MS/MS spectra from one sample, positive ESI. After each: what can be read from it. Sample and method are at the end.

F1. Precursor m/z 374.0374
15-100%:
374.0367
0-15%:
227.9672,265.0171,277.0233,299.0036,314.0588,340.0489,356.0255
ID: Neutral losses: H2O to 356.0255, H2S to 340.0489.

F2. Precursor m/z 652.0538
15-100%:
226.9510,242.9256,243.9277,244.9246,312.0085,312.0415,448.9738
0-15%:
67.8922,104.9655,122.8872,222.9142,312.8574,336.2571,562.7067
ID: Likely inorganic or metal-containing ion. (p = 0.80).

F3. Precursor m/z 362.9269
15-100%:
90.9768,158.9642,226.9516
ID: Reads as salt cluster ion (C5H5O10Na6+). (p = 0.94).

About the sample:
Source: Homo sapiens
Instrument: Thermo Q Exactive Orbitrap
This injection: strain: LNCaP AI; extract: butanol-methanol (1:1); method: positive polarity, reversed-phase C18; material: LNCaP AI cells; chromatography: Reversed phase; Acquity CSH C18 (100 x 2.1mm, 1.7um)
Dataset: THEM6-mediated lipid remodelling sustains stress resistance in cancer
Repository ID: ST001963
